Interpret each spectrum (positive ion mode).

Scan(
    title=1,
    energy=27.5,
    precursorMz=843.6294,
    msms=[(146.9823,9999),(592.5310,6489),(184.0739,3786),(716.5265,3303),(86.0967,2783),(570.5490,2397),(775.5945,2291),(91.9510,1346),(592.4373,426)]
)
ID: Best ion formula, uncertain: C47H89NO9P+. What was isolated is the M+1 isotope of that ion. The spectrum may be mixed. It comes off at 9.6 min.

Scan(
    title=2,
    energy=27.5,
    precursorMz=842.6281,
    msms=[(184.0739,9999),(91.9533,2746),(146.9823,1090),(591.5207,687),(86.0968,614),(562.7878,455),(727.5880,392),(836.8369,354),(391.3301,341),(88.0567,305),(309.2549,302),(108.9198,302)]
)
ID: Best ion formula, uncertain: C47H89NO9P+. It comes off at 9.6 min.
Peak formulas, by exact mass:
86.0968 C5H12N+
184.0739 C5H15NO4P+

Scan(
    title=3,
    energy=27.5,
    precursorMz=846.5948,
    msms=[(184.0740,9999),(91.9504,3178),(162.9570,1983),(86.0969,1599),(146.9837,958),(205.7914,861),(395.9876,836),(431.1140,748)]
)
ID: Best ion formula, uncertain: C49H85NO8P+. A better scan would help confirm this. The spectrum may be mixed. It comes off at 9.6 min.
Peak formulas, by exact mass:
86.0969 C5H12N+
146.9837 C4H4O4P+
184.0740 C5H15NO4P+

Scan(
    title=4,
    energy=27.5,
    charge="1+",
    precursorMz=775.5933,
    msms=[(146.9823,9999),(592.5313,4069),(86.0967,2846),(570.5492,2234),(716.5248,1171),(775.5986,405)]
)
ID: Best ion formula, uncertain: C42H84N2O8P+. This ion alone may not settle the call. It comes off at 9.7 min.
Peak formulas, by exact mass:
86.0967 C5H12N+
570.5492 C35H72NO4+
592.5313 C37H70NO4+
716.5248 C39H75NO8P+ (loss of C3H9N)
775.5986 C42H84N2O8P+ precursor

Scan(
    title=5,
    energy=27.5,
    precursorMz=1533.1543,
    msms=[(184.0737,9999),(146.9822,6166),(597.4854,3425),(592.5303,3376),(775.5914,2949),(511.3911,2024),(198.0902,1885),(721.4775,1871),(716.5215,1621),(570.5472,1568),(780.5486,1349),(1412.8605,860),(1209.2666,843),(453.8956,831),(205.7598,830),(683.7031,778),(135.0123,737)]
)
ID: The ion is C84H164N3O16P2+. This ion alone may not settle the call. It comes off at 9.7 min.

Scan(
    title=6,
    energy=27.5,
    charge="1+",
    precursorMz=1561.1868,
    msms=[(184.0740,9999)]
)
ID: Best ion formula, uncertain: C86H168N3O16P2+. It comes off at 9.7 min.
Peak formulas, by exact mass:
184.0740 C5H15NO4P+

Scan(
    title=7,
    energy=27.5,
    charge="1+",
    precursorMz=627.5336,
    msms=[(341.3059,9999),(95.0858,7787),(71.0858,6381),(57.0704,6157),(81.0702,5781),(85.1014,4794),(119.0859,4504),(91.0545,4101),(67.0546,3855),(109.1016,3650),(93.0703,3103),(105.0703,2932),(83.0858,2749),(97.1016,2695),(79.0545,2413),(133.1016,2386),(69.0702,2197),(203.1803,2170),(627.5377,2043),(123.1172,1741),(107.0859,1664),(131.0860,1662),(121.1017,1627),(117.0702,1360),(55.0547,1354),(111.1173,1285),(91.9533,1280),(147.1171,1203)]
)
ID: Best ion formula, uncertain: C41H71O4+. It comes off at 9.7 min.
Peak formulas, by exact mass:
55.0547 C4H7+
57.0704 C4H9+
67.0546 C5H7+
69.0702 C5H9+
71.0858 C5H11+
79.0545 C6H7+
81.0702 C6H9+
83.0858 C6H11+
85.1014 C6H13+
91.0545 C7H7+
93.0703 C7H9+
95.0858 C7H11+
97.1016 C7H13+
105.0703 C8H9+
107.0859 C8H11+
109.1016 C8H13+
111.1173 C8H15+
117.0702 C9H9+
119.0859 C9H11+
121.1017 C9H13+
123.1172 C9H15+
131.0860 C10H11+
133.1016 C10H13+
147.1171 C11H15+
203.1803 C15H23+
341.3059 C21H41O3+
627.5377 C41H71O4+ precursor

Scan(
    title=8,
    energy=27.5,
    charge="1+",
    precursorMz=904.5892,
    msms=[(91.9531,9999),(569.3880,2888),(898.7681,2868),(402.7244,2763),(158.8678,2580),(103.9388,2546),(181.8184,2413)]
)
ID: Best ion formula, uncertain: C47H87NO13P+. Much of the strong signal is not assigned to this ion. It comes off at 9.7 min.

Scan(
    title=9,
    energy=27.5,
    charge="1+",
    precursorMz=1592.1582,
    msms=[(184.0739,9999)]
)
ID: Best ion formula, uncertain: C90H165N2O16P2+. It comes off at 9.7 min.
Peak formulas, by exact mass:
184.0739 C5H15NO4P+

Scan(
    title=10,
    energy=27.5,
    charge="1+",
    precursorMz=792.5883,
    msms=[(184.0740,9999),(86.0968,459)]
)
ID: Probably PC O-38:6, C46H82NO7P, as [M+H]+. It comes off at 9.8 min.
Peak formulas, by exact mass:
86.0968 C5H12N+
184.0740 C5H15NO4P+

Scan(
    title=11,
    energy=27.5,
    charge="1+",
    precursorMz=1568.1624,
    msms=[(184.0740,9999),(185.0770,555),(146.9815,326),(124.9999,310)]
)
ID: Probably PC 36:3, C44H82NO8P, as [2M+H]+. This ion alone may not settle the call. It comes off at 9.8 min.
Peak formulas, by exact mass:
184.0740 C5H15NO4P+

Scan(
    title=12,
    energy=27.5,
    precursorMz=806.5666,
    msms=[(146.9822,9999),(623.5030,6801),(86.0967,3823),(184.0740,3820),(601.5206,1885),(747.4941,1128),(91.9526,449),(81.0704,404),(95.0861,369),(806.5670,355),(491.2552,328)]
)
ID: C44H82NNaO8P+; most likely C44H82NO8P as [M+Na]+. No structure assigned. Class: Glycerophospholipids. It comes off at 9.8 min.
Peak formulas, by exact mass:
81.0704 C6H9+
86.0967 C5H12N+
146.9822 C2H5NaO4P+
747.4941 C41H73NaO8P+ (loss of C3H9N)
806.5670 C44H82NNaO8P+ precursor

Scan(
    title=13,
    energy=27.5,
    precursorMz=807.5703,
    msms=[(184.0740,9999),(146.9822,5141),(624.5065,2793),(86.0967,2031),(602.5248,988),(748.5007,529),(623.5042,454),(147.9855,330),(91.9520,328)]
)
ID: Best ion formula, uncertain: C44H82NNaO8P+. Class: Glycerophospholipids. What was isolated is the M+1 isotope of that ion. It comes off at 9.8 min.

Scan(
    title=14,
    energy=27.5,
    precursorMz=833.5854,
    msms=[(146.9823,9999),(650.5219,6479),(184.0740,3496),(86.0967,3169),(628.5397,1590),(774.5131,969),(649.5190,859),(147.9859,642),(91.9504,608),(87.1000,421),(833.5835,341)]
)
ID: Probably PC 38:4, C46H84NO8P, as [M+Na]+. What was isolated is the M+1 isotope of that ion. It comes off at 9.8 min.

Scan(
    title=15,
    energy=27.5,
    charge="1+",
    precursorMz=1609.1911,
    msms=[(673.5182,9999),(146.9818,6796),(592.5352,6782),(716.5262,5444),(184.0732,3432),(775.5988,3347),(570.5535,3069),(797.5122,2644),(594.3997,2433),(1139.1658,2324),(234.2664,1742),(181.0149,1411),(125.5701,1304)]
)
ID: Best ion formula, uncertain: C90H168N3O16P2+. This ion alone may not settle the call. Much of the strong signal is not assigned to this ion. It comes off at 9.8 min.

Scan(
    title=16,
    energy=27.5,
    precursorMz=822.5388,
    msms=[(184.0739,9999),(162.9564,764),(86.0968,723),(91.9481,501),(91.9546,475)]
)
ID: Probably PC 36:3, C44H82NO8P, as [M+K]+. This ion alone may not settle the call. The spectrum may be mixed. It comes off at 9.8 min.
Peak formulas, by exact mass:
86.0968 C5H12N+
162.9564 C2H5KO4P+

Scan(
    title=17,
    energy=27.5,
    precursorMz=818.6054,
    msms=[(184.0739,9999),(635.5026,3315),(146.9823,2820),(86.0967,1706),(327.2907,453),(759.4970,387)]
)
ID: C48H85NO7P+; most likely C48H84NO7P as [M+H]+. No structure assigned. Class: Glycerophospholipids. The spectrum may be mixed. It comes off at 9.9 min.
Peak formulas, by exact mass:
86.0967 C5H12N+
184.0739 C5H15NO4P+
327.2907 C20H39O3+

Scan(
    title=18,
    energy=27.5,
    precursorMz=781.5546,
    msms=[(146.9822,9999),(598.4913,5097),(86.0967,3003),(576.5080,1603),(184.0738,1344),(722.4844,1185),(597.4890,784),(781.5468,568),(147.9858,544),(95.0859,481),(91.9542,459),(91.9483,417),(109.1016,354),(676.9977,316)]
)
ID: [M+Na]+ of PC 34:2, C42H80NO8P. What was isolated is the M+1 isotope of that ion. It comes off at 9.9 min.

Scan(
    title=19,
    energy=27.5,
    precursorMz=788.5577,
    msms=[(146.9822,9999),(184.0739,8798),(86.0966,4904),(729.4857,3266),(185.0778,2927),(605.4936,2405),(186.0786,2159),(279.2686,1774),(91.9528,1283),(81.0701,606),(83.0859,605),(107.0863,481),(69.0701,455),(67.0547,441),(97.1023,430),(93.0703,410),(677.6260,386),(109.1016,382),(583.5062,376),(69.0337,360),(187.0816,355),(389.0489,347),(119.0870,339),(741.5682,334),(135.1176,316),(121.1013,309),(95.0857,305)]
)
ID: C44H80NNaO7P+; most likely C44H80NO7P as [M+Na]+. No structure assigned. Class: Glycerophospholipids. It comes off at 9.9 min.
Peak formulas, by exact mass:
67.0547 C5H7+
69.0701 C5H9+
81.0701 C6H9+
83.0859 C6H11+
86.0966 C5H12N+
93.0703 C7H9+
97.1023 C7H13+
107.0863 C8H11+
146.9822 C2H5NaO4P+
729.4857 C41H71NaO7P+ (loss of C3H9N)

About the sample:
Acquired on: Thermo Q Exactive Orbitrap
Sample metadata: run type: pooled QC; material: Blood (plasma); chromatography: Reversed phase; Thermo Acclaim C30 (150 x 2.1mm,3um)
Data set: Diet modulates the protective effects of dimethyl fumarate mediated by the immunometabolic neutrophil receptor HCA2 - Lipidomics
